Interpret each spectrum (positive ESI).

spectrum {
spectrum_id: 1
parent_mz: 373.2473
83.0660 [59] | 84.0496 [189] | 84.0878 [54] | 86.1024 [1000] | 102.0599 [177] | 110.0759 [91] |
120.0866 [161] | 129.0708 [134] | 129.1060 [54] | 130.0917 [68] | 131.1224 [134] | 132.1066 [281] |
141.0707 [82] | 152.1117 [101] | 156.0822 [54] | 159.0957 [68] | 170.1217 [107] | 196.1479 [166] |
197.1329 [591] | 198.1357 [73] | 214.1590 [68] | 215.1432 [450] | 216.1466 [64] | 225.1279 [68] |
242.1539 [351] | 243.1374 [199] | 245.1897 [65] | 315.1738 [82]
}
Ion C17H33N4O5+, likely [M+H]+ of C17H32N4O5; structure open. It comes off at 3.3 min.

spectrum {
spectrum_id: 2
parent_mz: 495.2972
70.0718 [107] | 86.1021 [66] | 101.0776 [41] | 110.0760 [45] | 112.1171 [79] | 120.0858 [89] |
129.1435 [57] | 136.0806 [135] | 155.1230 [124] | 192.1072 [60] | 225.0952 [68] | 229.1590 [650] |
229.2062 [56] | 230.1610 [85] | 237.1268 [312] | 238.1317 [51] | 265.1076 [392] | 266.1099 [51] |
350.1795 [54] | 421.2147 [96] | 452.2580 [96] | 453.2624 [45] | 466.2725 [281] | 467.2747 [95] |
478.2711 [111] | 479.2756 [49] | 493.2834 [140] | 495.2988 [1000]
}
Ion C28H39N4O4+, likely [M+H]+ of C28H38N4O4; structure open. This scan alone may not settle the call. It comes off at 3.3 min.
Candidates for C28H38N4O4 [M+H]+, with the chance of each: O=C1CC2NCCCNCCCCN(CCCN1)C(=O)CCc1ccc(O)c(c1)Oc1ccc2cc1 (in silico): 0.11 | O=C1CC2NCCCNCCCCN(CCCN1)C(=O)C(Cc1ccc(O)cc1)c1cc2ccc1O (in silico): 0.03 | not listed: 0.86
Assigned peaks: 229.1590: C16H21O+ | 421.2147: C25H29N2O4+ (C3H10N2 lost) | 452.2580: C26H34N3O4+ (C2H5N lost) | 466.2725: C27H36N3O4+ (CH3N lost) | 478.2711: C28H36N3O4+ (NH3 lost) | 495.2988: C28H39N4O4+ precursor

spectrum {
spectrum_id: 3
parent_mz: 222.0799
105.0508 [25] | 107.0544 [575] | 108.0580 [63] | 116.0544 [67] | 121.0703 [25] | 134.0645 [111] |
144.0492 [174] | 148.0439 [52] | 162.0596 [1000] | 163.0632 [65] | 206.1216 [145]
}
Ion C8H16NO4S+, likely [M+H]+ of C8H15NO4S; structure open. It comes off at 3.4 min.
Assigned peaks: 107.0544: C4H11OS+ (C4H5NO3 lost) | 116.0544: C5H10NS+ (C3H6O4 lost) | 134.0645: C5H12NOS+ (C3H4O3 lost) | 144.0492: C6H10NOS+ (C2H6O3 lost) | 148.0439: C5H10NO2S+ (C3H6O2 lost) | 162.0596: C6H12NO2S+ (C2H4O2 lost)

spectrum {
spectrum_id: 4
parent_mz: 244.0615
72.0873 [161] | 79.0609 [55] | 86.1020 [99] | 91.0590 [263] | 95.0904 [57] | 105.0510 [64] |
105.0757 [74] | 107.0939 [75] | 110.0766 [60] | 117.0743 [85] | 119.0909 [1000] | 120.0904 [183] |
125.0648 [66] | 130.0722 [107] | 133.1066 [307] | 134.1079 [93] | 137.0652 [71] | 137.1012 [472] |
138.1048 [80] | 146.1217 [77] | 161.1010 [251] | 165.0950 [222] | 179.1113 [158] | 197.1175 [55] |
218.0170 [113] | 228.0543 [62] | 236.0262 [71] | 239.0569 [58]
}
Best ion formula, uncertain: C8H15NNaO4S+. Another ion of the same compound would help confirm this. Much of the strong signal is not assigned to this ion. It comes off at 3.4 min.

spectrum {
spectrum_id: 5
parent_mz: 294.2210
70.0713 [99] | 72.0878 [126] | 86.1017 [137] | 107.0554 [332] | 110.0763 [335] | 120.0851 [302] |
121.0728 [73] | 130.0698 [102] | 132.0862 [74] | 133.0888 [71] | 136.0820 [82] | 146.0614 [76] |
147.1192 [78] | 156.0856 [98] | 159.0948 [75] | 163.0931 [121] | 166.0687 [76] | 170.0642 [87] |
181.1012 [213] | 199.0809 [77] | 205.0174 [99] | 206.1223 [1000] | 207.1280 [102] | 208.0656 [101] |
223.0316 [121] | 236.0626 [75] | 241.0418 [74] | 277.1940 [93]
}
Best ion formula, uncertain: C16H28N3O2+. Much of the strong signal is not assigned to this ion. It comes off at 3.4 min.

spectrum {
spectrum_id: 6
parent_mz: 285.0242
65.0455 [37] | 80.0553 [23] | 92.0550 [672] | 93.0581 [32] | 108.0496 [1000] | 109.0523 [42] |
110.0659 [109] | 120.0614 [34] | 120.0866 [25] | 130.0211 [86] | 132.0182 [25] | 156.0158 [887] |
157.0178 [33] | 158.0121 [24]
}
Best ion formula, uncertain: C10H10ClN4O2S+. This scan alone may not settle the call. Much of the strong signal is not assigned to this ion. It comes off at 3.4 min.

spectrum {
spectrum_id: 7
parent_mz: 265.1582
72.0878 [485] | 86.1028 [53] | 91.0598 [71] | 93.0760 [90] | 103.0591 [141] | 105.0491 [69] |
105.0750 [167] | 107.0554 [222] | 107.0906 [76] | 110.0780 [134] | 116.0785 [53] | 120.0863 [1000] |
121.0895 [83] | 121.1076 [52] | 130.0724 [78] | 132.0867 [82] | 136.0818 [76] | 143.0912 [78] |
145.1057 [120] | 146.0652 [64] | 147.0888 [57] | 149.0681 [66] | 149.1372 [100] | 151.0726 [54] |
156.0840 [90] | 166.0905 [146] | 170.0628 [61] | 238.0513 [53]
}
Ion formula C14H21N2O3+; adduct and structure open. Much of the strong signal is not assigned to this ion. It comes off at 3.4 min.

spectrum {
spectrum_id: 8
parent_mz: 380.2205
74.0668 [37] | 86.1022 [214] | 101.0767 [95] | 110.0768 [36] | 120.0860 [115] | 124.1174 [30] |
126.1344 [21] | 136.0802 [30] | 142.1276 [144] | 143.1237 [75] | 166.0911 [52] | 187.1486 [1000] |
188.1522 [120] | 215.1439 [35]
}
Ion C19H30N3O5+, likely [M+H]+ of C19H29N3O5; structure open. Likely class: Polypeptides. It comes off at 3.4 min.
Candidates for C19H29N3O5 [M+H]+, with the chance of each: Thr-Leu-Phe, CC(C)CC(NC(=O)C(N)C(C)O)C(=O)NC(Cc1ccccc1)C(=O)O: 0.12 | Thr-Ile-Phe, CCC(C)C(NC(=O)C(N)C(C)O)C(=O)NC(Cc1ccccc1)C(=O)O: 0.11 | not listed: 0.77
Assigned peaks: 187.1486: C14H19+ (C5H11N3O5 lost)

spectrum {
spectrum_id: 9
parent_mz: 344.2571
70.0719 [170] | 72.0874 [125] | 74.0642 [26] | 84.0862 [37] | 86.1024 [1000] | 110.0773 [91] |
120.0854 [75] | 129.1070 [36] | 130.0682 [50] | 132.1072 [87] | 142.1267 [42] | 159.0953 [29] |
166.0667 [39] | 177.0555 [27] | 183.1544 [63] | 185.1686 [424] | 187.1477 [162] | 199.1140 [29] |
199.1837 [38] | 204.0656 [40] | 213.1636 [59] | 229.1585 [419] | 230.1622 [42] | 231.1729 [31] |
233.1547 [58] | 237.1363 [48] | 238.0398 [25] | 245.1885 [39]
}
Best ion formula, uncertain: C17H34N3O4+. This scan alone may not settle the call. Much of the strong signal is not assigned to this ion. It comes off at 3.4 min.

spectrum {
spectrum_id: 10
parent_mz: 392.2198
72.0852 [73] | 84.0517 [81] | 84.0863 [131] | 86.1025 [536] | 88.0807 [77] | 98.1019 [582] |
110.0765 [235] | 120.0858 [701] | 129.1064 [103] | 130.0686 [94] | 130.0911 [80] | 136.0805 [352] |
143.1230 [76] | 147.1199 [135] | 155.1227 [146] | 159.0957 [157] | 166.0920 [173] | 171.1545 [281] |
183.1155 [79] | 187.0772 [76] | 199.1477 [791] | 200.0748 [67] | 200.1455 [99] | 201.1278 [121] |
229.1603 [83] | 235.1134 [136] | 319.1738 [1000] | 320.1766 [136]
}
Best ion formula, uncertain: C20H30N3O5+. This scan alone may not settle the call. Much of the strong signal is not assigned to this ion. It comes off at 3.5 min.

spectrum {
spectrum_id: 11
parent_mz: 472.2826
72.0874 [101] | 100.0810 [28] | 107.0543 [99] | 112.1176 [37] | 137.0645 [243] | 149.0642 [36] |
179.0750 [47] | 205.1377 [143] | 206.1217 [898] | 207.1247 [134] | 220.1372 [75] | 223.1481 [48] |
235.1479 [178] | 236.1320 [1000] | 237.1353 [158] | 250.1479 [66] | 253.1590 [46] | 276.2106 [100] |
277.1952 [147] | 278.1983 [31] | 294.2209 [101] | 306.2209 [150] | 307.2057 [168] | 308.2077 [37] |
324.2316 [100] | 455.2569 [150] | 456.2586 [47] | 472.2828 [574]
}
Best ion formula, uncertain: C26H38N3O5+. It comes off at 3.5 min.
Candidates for C26H37N3O5 [M+H]+, with the chance of each: COc1cc(CCC(=O)NCCCN(CCCCN)C(=O)CCc2ccc(O)cc2)ccc1O (in silico): 0.07 | COc1cc(CCC(=O)NCCCCNCCCNC(=O)CCc2ccc(O)cc2)ccc1O (in silico): 0.03 | not listed: 0.90
Assigned peaks: 223.1481: C17H19+ | 235.1479: C18H19+ | 253.1590: C18H21O+ | 455.2569: C26H35N2O5+ (NH3 lost) | 472.2828: C26H38N3O5+ precursor

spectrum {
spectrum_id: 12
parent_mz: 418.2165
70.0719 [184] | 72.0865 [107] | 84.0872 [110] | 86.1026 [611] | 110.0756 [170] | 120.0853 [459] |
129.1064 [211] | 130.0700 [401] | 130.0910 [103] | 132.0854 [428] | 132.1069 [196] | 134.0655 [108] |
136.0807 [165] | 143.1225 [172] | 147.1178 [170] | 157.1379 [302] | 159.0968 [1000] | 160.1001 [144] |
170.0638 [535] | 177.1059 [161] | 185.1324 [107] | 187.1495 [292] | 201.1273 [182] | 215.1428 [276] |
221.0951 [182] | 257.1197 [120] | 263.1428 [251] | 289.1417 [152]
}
Fragments with one fitting formula: 147.1178 C11H15+. No confident formula. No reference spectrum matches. It comes off at 3.5 min.

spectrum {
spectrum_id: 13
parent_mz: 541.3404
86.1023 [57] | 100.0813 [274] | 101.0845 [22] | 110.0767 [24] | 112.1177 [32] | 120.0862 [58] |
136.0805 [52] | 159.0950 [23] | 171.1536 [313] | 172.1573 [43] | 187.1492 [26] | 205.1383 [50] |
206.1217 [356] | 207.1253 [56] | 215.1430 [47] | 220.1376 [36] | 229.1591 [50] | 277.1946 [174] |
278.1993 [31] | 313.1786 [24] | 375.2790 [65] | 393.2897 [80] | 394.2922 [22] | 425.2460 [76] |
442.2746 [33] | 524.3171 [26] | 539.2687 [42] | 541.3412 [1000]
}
Best ion formula, uncertain: C30H45N4O5+. This scan alone may not settle the call. It comes off at 3.5 min.

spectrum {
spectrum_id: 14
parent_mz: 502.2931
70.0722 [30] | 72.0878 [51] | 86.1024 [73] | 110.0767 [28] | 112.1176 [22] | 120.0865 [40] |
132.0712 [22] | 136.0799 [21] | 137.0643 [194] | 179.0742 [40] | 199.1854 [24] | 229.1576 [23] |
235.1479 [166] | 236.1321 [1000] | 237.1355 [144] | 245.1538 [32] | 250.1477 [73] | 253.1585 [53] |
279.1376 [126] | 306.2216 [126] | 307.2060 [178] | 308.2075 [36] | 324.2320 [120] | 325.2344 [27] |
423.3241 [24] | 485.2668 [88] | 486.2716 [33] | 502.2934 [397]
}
Best ion formula, uncertain: C27H40N3O6+. It comes off at 3.5 min.
Candidates for C27H39N3O6 [M+H]+, with the chance of each: COc1cc(CCC(=O)NCCCN(CCCCN)C(=O)CCc2ccc(O)c(OC)c2)ccc1O (in silico): 0.09 | COc1cc(CCC(=O)NCCCCNCCCNC(=O)CCc2ccc(O)c(OC)c2)ccc1O (in silico): 0.04 | not listed: 0.87
Assigned peaks: 235.1479: C18H19+ | 485.2668: C27H37N2O6+ (NH3 lost) | 502.2934: C27H40N3O6+ precursor

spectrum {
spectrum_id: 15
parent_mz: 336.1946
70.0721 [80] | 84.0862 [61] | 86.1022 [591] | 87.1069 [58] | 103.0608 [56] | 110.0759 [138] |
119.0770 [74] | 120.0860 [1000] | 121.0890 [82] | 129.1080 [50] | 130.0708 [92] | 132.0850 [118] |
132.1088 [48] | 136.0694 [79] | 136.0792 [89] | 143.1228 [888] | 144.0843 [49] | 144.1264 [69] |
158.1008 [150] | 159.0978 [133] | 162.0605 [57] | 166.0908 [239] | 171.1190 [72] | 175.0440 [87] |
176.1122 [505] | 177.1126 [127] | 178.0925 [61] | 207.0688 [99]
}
Ion formula C17H26N3O4+; adduct and structure open. Much of the strong signal is not assigned to this ion. It comes off at 3.5 min.

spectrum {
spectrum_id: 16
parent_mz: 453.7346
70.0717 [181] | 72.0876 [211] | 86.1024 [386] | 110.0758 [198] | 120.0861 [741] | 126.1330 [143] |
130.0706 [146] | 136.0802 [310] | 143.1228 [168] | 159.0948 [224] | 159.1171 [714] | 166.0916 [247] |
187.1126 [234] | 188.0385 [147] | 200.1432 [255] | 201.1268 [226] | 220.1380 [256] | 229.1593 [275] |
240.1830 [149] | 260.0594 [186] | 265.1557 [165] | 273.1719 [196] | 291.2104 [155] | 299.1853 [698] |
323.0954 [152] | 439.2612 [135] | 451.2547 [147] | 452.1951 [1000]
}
No confident formula. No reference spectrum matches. It comes off at 3.5 min.

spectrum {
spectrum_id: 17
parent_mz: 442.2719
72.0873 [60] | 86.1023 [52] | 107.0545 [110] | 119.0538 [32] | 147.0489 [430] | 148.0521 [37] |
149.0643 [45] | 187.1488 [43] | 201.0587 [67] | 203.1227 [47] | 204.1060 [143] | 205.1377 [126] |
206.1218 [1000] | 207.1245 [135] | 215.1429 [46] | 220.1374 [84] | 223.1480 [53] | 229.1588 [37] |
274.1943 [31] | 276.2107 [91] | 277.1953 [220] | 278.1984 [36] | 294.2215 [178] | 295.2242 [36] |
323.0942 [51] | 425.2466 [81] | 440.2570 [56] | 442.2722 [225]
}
Ion formula C25H36N3O4+; adduct and structure open. This scan alone may not settle the call. Much of the strong signal is not assigned to this ion. It comes off at 3.5 min.

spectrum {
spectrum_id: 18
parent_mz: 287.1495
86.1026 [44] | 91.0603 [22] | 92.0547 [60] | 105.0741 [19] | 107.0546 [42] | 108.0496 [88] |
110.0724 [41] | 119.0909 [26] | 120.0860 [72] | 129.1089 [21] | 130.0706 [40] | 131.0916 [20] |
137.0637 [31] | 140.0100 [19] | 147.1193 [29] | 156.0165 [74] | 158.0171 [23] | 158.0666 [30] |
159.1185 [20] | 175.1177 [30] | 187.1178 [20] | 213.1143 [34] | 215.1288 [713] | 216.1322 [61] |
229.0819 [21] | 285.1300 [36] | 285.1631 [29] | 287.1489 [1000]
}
Ion C12H24NaO6+, likely [M+Na]+ of C12H24O6; structure open. Likely class: Carboxylic acids and derivatives. This scan alone may not settle the call. It comes off at 3.6 min.
Candidates for C12H24O6 [M+Na]+, with the chance of each: 3-[2-[2-(2-propoxyethoxy)ethoxy]ethoxy]propanoic acid, CCCOCCOCCOCCOCCC(=O)O: 0.39 | not listed: 0.61
Assigned peaks: 213.1143: C11H17O4+ (CH7NaO2 lost) | 215.1288: C11H19O4+ (CH5NaO2 lost) | 287.1489: C12H24NaO6+ precursor

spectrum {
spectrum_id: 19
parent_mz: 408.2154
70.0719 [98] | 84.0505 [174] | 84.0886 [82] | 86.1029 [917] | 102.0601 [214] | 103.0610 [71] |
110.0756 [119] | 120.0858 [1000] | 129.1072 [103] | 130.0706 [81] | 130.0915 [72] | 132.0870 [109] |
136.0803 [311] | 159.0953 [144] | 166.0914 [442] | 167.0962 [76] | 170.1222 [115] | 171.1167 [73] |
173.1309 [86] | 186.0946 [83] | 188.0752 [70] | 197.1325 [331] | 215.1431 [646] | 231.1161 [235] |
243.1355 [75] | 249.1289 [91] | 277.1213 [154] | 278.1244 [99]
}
Ion C20H30N3O6+, likely [M+H]+ of C20H29N3O6; structure open. It comes off at 3.6 min.

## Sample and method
Species: Mus musculus
Acquired on: impact
Run details: material: feces; extract: 50% methanol; infection phase: post; latitude and longitude as deposited: 32.84 N, 117.26 W; method: LC-MS C18 positive ESI, maXis Impact; health: healthy; treatment: uninfected control; time: day 28 post-infection
Keywords: Chagas, fecal, Trypanosoma cruzi
MassIVE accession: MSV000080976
